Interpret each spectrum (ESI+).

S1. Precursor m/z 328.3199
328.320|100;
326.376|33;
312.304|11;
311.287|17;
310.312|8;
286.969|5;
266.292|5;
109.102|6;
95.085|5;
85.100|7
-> The ion is C20H42NO2+. Eluted at 6.0 min.

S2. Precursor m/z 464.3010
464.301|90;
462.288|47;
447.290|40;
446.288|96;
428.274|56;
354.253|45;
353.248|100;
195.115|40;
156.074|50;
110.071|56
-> Best ion formula, uncertain: C26H42NO6+. Eluted at 2.8 min.

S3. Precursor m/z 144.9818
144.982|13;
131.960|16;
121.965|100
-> Likely inorganic or metal-containing ion. A better scan would help confirm this. Confidence 0.78. Eluted at 9.3 min.

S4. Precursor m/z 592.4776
592.479|8 "C32H66NO8+ precursor";
337.274|9;
311.295|29 "C20H39O2+";
265.251|11;
255.232|11 "C16H31O2+";
228.204|15;
227.200|91 "C14H27O2+";
200.171|8;
199.168|100 "C12H23O2+";
171.138|8 "C10H19O2+"
-> Best ion formula, uncertain: C32H66NO8+. This ion alone may not settle the call. Confidence 0.78. Eluted at 7.3 min.

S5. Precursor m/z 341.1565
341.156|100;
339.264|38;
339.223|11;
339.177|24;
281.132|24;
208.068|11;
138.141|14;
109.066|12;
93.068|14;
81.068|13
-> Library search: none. Formula: undetermined. Eluted at 2.6 min.

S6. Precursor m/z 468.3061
468.307|100 "C24H42N3O6+ precursor";
466.288|5;
465.312|3;
422.303|5;
215.124|5;
177.113|3;
156.079|12;
147.111|3;
143.107|5 "C8H15O2+";
110.071|29 "C5H8N3+"
-> Best ion formula, uncertain: C24H42N3O6+. Likely class: Carboxylic acids and derivatives. Confidence 0.83. Eluted at 2.8 min.

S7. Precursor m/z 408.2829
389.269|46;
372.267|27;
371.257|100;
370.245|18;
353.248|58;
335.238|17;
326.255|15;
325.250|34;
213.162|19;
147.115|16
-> Likely 3-alpha-7-beta-12-keto, CC(CCC(=O)O)C1CCC2C3C(O)CC4CC(O)CCC4(C)C3CC(=O)C12C or a close isomer (C24H38O5, [M+H]+). Likely class: Steroids and steroid derivatives. The selected precursor is its M+1 isotope peak. Confidence 0.72. Eluted at 2.9 min.

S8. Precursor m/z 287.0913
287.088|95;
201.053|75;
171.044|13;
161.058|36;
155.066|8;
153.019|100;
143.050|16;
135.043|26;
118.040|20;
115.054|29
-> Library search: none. Formula: undetermined. Low-mass fragments fit 118.040 C6H4N3+, 115.054 C9H7+. Eluted at 3.6 min.

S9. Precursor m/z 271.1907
254.249|36;
169.157|11 "C11H21O+";
151.148|68 "C11H19+";
138.092|6;
109.102|58 "C8H13+";
99.079|13;
96.091|11;
95.085|100 "C7H11+";
93.069|6 "C7H9+";
81.069|20 "C6H9+"
-> C15H27O4+; most likely C15H26O4 as [M+H]+. No structure assigned. A better scan would help confirm this. Confidence 0.76. Eluted at 3.7 min.

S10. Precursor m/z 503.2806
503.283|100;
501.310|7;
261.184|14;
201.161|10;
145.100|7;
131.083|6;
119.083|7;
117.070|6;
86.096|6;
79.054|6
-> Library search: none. Formula: undetermined. Low-mass fragments fit 145.100 C11H13+, 117.070 C9H9+, 86.096 C5H12N+, 79.054 C6H7+. Eluted at 3.5 min.

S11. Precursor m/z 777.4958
777.496|100 "C38H74NaO14+ precursor";
775.476|1;
774.546|2;
773.543|2;
633.384|1;
255.231|2 "C16H31O2+";
172.141|3;
171.138|9 "C10H19O2+";
133.086|1 "C6H13O3+";
89.060|1 "C4H9O2+"
-> Best ion formula, uncertain: C38H74NaO14+. Confidence 0.72. Eluted at 4.8 min.
Chance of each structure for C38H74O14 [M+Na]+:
CCCCCCCC(=O)OCCOCCOCCOCCOCCOCCOCCOCCOCCOCCOCCOC(=O)CCCCCCC (0.30)
CCCCC(CC)C(=O)OCCOCCOCCOCCOCCOCCOCCOCCOCCOCCOCCOC(=O)C(CC)CCCC (0.13)
CCCCCCCC(=O)OCCOCCOCCOCCOCCOCCOCCOCCOCCOCCOCCOC(=O)C(CC)CCCC (0.05)
none of these (0.52)

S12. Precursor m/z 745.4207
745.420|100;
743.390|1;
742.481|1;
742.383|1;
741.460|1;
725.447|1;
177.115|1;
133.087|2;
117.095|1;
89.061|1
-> Best ion formula, uncertain: C32H66NaO17+. This ion alone may not settle the call. Eluted at 2.2 min.

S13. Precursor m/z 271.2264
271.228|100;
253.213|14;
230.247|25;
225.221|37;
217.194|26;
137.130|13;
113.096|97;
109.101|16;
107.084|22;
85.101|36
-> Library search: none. Candidate ion formulas, none certain: C16H31O3+ 0.93. Under C16H31O3+: assigned ions: 225.221 C15H29O+, 217.194 C16H25+, 113.096 C7H13O+, 109.101 C8H13+, 107.084 C8H11+, 85.101 C6H13+. Precursor loses CH2O2 to 225.221, 3 H2O to 217.194. Eluted at 4.3 min.

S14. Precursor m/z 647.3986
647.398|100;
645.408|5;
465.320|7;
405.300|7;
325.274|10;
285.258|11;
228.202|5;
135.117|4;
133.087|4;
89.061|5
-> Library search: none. Formula: undetermined. Low-mass fragments fit 135.117 C10H15+. Eluted at 4.6 min.

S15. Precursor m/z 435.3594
433.354|14;
191.106|9;
164.084|5;
135.081|5;
116.994|15;
98.984|100 "H4O4P+"
-> Tentatively Tris(2-ethylhexyl)phosphate, CCCCC(CC)COP(=O)(OCC(CC)CCCC)OCC(CC)CCCC or a related isomer (C24H51O4P, [M+H]+). Likely class: Organic phosphoric acids and derivatives. A better scan would help confirm this. Confidence 0.52. Eluted at 7.5 min.
Chance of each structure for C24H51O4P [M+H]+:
Tris(2-ethylhexyl)phosphate, CCCCC(CC)COP(=O)(OCC(CC)CCCC)OCC(CC)CCCC (0.29)
didodecyl hydrogen phosphate, CCCCCCCCCCCCOP(=O)(O)OCCCCCCCCCCCC (0.05)
trioctyl phosphate, CCCCCCCCOP(=O)(OCCCCCCCC)OCCCCCCCC (0.04)
none of these (0.62)

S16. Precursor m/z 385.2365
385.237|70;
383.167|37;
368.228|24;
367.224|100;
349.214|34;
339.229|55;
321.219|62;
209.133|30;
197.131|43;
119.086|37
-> The ion is C24H33O4+. Eluted at 2.9 min.

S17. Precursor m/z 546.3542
546.352|100;
544.291|11;
528.348|7;
527.322|6;
481.303|6 "C29H41N2O4+ (CH7NO2 lost)";
177.111|10;
156.077|39 "C6H10N3O2+";
133.087|7;
110.071|15 "C5H8N3+";
89.060|14
-> Best ion formula, uncertain: C30H48N3O6+. Confidence 0.82. Eluted at 2.9 min.

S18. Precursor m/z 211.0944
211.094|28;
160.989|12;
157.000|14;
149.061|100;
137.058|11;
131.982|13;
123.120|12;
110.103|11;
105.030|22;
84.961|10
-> Best ion formula, uncertain: C9H16NaO4+. This ion alone may not settle the call. Eluted at 2.2 min.

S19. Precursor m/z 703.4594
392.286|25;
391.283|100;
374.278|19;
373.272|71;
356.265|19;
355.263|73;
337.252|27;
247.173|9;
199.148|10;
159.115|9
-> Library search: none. Formula: undetermined. Eluted at 3.4 min.

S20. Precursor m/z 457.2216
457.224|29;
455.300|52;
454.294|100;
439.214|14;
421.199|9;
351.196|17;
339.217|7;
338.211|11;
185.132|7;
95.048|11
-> Best ion formula, uncertain: C26H33O7+. Some main peaks are unassigned, so the spectrum may be mixed. Eluted at 2.7 min.

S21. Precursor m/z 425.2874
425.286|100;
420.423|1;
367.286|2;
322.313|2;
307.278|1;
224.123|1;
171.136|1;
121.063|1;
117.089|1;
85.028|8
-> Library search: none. Formula: undetermined. Low-mass fragments fit 85.028 C4H5O2+. Eluted at 5.7 min.

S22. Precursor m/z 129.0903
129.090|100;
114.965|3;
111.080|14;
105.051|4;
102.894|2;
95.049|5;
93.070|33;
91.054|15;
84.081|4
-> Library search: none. Formula: undetermined. Precursor loses H2O to 111.080, 2 H2O to 93.070. Eluted at 2.5 min.

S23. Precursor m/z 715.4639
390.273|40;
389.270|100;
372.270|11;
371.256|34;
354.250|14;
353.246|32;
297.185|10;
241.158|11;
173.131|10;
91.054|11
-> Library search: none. Formula: undetermined. Low-mass fragments fit 173.131 C13H17+, 91.054 C7H7+. Eluted at 3.6 min.

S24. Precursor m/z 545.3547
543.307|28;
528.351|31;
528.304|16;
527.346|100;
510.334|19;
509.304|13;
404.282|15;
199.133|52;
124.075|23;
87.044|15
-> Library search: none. Candidate ion formulas, none certain: C29H50N2NaO6+ 0.08. Low-mass fragments fit 124.075 C7H10NO+, 87.044 C4H7O2+. Eluted at 2.8 min.

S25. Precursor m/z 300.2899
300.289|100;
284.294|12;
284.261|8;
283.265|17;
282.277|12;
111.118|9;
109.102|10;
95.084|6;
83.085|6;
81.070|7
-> The ion is C18H38NO2+. Eluted at 5.2 min.

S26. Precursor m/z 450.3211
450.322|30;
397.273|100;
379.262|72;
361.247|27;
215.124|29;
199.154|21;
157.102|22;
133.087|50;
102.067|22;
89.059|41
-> The ion is C26H44NO5+. Eluted at 2.6 min.

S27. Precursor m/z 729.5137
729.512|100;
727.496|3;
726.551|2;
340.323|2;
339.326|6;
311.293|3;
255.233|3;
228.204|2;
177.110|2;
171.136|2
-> Best ion formula, uncertain: C38H74NaO11+. This ion alone may not settle the call. Eluted at 6.9 min.

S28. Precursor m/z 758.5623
758.561|13 "C38H80NO13+ precursor";
756.546|6;
741.538|5;
284.266|18;
283.263|100 "C18H35O2+";
199.169|8 "C12H23O2+";
171.137|9 "C10H19O2+";
133.085|7 "C6H13O3+";
89.059|8 "C4H9O2+"
-> Likely CCCCCCCCCCCCCCCC(=O)OCCOCCOCCOCCOCCOCCOCCOCCOCCOCCOCCO or a close isomer (C38H76O13, [M+NH4]+). Likely class: Fatty Acyls. Confidence 0.70. Eluted at 5.4 min.
Chance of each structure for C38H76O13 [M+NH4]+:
CCCCCCCCCCCCCCCC(=O)OCCOCCOCCOCCOCCOCCOCCOCCOCCOCCOCCO (0.70)
none of these (0.30)

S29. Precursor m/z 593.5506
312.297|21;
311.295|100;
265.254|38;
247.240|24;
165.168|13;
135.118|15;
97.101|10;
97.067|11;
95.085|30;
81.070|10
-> Best ion formula, uncertain: C38H73O4+. This spectrum alone may not be enough to confirm it. Eluted at 9.1 min.

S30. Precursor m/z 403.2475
387.250|11;
386.241|20;
385.238|95 "C24H33O4+ (H2O lost)";
369.244|12;
368.230|19;
367.226|100 "C24H31O3+ (2 H2O lost)";
349.217|39;
340.236|12;
339.230|36 "C23H31O2+ (CH2O2 + H2O lost)";
321.218|16
-> Likely Dehydrocholic acid, CC(CCC(=O)O)C1CCC2C3C(=O)CC4CC(=O)CCC4(C)C3CC(=O)C12C or a close isomer (C24H34O5, [M+H]+). Likely class: Steroids and steroid derivatives. Confidence 0.73. Eluted at 2.9 min.
Chance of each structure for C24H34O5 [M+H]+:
Dehydrocholic acid, CC(CCC(=O)O)C1CCC2C3C(=O)CC4CC(=O)CCC4(C)C3CC(=O)C12C (0.29)
CC(CCC(=O)O)C1CCC2C3CC(=O)C4CC(=O)CCC4(C)C3CC(=O)C12C (0.11)
none of these (0.60)

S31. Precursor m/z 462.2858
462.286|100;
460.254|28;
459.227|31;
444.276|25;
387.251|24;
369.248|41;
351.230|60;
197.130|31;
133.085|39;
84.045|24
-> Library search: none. Formula: undetermined. Precursor loses H2O to 444.276. Low-mass fragments fit 84.045 C4H6NO+. Eluted at 2.8 min.

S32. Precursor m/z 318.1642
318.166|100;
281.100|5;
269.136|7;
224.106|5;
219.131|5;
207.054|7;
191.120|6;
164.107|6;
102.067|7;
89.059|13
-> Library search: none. Formula: undetermined. Low-mass fragments fit 164.107 C10H14NO+. Eluted at 1.3 min.

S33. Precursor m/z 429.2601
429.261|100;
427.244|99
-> The ion is C24H38NaO5+. This ion alone may not settle the call. Eluted at 3.0 min.

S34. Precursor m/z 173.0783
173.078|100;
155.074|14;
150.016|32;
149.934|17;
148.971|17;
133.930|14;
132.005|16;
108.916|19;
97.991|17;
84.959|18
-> Best ion formula, uncertain: C6H14NaO4+. This spectrum alone may not be enough to confirm it. Some main peaks are unassigned, so the spectrum may be mixed. Eluted at 1.8 min.

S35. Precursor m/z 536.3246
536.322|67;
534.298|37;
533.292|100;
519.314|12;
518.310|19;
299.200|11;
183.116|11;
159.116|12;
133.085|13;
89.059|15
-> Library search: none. Formula: undetermined. Low-mass fragments fit 159.116 C12H15+, 89.059 C4H9O2+. Eluted at 2.8 min.

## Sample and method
Organism or sample type: Homo sapiens
MS platform: maXis
This injection: material: feces (swab extract); extract: 90% ethanol-water
Project: AMG Veg 500 09222016
MassIVE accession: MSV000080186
